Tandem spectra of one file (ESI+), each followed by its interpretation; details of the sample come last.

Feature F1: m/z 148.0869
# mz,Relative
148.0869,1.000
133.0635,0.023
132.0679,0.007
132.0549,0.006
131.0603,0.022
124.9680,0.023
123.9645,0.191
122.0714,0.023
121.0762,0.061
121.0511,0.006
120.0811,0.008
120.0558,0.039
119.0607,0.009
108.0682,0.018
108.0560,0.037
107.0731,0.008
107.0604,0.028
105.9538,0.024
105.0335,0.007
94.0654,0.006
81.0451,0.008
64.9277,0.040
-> Best ion formula, uncertain: C8H10N3+. RT = 393 s

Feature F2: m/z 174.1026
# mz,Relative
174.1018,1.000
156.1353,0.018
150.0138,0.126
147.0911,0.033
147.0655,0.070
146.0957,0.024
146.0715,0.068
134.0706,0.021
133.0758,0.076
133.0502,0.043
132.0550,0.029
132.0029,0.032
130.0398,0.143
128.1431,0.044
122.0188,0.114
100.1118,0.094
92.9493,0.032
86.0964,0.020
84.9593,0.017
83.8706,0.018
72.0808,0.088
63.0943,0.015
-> Best ion formula, uncertain: C10H12N3+. A better scan would help confirm this. RT = 392 s

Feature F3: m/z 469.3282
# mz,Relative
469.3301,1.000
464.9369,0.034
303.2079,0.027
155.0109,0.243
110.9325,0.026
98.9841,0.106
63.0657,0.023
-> Best ion formula, uncertain: C28H46NaO4+. Another ion of the same compound would help confirm this. RT = 393 s

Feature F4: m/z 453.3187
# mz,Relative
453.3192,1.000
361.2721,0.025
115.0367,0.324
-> Ion C24H46NaO6+, likely [M+Na]+ of C24H46O6; structure open. RT = 393 s.
Peak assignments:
  m/z 453.3192 precursor
  m/z 361.2721 C21H38NaO3+ (C3H8O3 lost)
  m/z 115.0367 C3H8NaO3+
Structure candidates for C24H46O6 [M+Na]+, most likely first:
  Sorbitan stearate, CCCCCCCCCCCCCCCCCC(=O)OCC(O)C1OCC(O)C1O, p=0.47
  other, p=0.53

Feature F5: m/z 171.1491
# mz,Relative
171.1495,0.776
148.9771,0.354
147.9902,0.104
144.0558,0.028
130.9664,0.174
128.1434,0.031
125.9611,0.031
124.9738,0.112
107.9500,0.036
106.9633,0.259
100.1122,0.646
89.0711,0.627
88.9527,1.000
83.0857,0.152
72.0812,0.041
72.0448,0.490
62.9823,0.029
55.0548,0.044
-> Ion C9H19N2O+, likely [M+H]+ of C9H18N2O; structure open. RT = 391 s

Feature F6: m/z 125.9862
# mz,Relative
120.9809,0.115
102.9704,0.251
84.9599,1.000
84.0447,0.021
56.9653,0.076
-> Reads as calcium adduct ion (CaC3H4NO2+). RT = 393 s

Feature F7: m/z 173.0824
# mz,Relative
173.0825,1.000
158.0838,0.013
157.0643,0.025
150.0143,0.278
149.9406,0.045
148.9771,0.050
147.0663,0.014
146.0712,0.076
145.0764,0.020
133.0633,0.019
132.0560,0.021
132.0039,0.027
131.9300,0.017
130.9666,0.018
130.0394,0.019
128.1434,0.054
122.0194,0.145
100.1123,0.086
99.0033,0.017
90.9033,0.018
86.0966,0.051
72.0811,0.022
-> Best ion formula, uncertain: C9H9N4+. This spectrum alone may not be enough to confirm it. RT = 394 s

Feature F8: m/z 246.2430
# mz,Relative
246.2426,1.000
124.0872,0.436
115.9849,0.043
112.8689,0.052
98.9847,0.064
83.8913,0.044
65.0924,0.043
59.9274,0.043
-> Best ion formula, uncertain: C14H32NO2+. RT = 392 s
